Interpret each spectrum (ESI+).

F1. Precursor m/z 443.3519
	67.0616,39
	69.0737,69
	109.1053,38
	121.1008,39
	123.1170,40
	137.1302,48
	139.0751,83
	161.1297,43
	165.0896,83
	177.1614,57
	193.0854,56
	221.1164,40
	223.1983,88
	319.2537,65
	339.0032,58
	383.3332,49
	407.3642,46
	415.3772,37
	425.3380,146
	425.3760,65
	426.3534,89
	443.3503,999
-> Ion formula C29H47O3+; adduct and structure open. RT 4.8 min.

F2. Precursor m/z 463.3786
	83.0874,35
	125.0593,84 = C7H9O2+
	127.0390,46 = C6H7O3+
	137.0602,32 = C8H9O2+
	167.0700,100 = C9H11O3+
	171.1143,24
	177.0905,55 = C11H13O2+
	179.0692,42
	195.0386,35
	203.1076,30 = C13H15O2+
	319.3321,28
	337.3468,136 = C23H45O+ (C6H6O3 lost)
	385.3437,40
	399.3604,92
	403.3577,326 = C27H47O2+ (C2H4O2 lost)
	417.3722,47 = C28H49O2+ (CH2O2 lost)
	421.3757,48
	427.3551,67
	428.3653,141 = C29H48O2+•
	445.3681,372 = C29H49O3+ (H2O lost)
	446.3688,50
	463.3778,999 = C29H51O4+ precursor
-> Ion formula C29H51O4+; adduct and structure open. This scan alone may not settle the call. RT 4.8 min.

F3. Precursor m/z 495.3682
	125.0600,99 = C7H9O2+
	153.0544,219 = C8H9O3+
	419.3521,999 = C27H47O3+ (C2H4O3 lost)
	495.3676,691 = C29H51O6+ precursor
-> Ion formula probably C29H51O6+. This scan alone may not settle the call. RT 4.8 min.

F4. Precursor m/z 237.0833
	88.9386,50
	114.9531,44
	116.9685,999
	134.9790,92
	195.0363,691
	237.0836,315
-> Likely calcium adduct ion: CaC8H21O3S+. RT 4.8 min.

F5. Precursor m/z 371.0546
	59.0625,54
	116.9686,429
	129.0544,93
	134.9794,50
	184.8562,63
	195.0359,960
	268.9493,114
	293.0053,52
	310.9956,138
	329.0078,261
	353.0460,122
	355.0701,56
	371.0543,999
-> Likely metal adduct ion. RT 4.8 min.

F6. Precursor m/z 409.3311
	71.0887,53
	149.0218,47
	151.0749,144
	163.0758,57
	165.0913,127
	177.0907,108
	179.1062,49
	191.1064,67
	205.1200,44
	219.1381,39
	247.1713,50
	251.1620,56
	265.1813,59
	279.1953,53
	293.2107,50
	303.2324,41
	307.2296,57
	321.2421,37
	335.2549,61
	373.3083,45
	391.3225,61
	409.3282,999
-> Precursor loses H2O to 391.3225. Ranked ion formulas (unconfirmed): C25H45O4+, score 0.92. If C25H45O4+: fragments: 391.3225 C25H43O3+, 321.2421 C20H33O3+, 293.2107 C18H29O3+, 279.1953 C17H27O3+, 265.1813 C16H25O3+, 219.1381 C14H19O2+, 191.1064 C12H15O2+, 179.1062 C11H15O2+, 177.0907 C11H13O2+, 165.0913 C10H13O2+, 163.0758 C10H11O2+, 151.0749 C9H11O2+. RT 4.9 min.

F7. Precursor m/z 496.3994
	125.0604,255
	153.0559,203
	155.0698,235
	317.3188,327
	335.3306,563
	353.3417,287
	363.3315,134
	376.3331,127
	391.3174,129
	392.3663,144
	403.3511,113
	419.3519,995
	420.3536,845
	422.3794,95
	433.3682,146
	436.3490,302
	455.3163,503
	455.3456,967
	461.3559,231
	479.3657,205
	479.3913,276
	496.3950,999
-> Low-mass fragments fit 153.0559 C8H9O3+, 125.0604 C7H9O2+. RT 4.9 min.

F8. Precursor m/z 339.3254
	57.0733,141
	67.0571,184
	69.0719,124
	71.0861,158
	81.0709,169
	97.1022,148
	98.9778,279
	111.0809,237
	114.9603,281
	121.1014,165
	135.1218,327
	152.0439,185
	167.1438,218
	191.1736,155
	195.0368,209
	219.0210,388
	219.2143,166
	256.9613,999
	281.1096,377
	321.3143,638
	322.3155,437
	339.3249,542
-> Ion formula probably C22H43O2+. RT 4.9 min.

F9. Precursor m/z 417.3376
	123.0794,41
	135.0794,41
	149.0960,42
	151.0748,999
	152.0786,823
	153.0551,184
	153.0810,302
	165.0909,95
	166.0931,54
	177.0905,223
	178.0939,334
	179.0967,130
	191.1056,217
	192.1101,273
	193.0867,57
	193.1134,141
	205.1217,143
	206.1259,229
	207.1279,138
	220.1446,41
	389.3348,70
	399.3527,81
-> Ion formula probably C27H45O3+. This scan alone may not settle the call. RT 4.9 min.

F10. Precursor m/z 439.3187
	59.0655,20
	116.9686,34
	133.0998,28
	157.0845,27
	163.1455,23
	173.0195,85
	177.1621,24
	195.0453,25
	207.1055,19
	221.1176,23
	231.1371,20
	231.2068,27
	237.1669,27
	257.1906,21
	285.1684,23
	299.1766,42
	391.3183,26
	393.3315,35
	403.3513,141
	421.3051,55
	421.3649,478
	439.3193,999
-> Ion formula probably C27H44NaO3+. Another ion of the same compound would help confirm this. RT 4.9 min.

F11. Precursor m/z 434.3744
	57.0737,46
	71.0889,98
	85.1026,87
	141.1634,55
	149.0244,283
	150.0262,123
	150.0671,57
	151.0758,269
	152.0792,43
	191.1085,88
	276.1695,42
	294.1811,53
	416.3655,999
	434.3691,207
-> Precursor loses H2O to 416.3655. Ranked ion formulas (unconfirmed): C26H48N3O2+, score 0.85. If right, neutral C26H47N3O2, [M+H]+. If C26H48N3O2+: main product ions: 416.3655 C26H46N3O+, 151.0758 C9H11O2+, 150.0671 C7H8N3O+, 141.1634 C10H21+. RT 5.0 min.

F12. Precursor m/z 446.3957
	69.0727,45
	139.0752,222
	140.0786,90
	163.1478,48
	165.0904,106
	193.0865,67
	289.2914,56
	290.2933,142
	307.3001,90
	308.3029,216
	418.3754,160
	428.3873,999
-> Precursor loses H2O to 428.3873. Ranked ion formulas (unconfirmed): C24H52N3O4+, score 0.14. RT 5.0 min.

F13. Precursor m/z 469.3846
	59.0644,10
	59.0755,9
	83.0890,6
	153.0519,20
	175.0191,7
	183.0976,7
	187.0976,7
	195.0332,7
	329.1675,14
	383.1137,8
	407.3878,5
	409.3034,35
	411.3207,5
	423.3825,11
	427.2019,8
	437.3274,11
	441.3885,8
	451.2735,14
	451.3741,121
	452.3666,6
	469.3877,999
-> Precursor loses H2O to 451.3741. RT 5.0 min.

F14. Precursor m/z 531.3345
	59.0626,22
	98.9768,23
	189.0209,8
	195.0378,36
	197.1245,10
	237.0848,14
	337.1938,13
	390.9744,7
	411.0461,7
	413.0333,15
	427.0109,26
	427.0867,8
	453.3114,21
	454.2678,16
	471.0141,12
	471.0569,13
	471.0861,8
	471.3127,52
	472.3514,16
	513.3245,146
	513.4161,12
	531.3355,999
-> Precursor loses H2O to 513.3245, C2H4O2 to 471.3127. RT 5.0 min.

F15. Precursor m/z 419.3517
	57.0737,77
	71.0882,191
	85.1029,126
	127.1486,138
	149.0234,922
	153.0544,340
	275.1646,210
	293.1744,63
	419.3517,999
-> Ion formula probably C27H47O3+. The call may need more than this one scan. RT 5.1 min.

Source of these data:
Sample origin: Homo sapiens
This injection: material: white subcutaneous adipose tissue; method: QTOF positive mode
Study: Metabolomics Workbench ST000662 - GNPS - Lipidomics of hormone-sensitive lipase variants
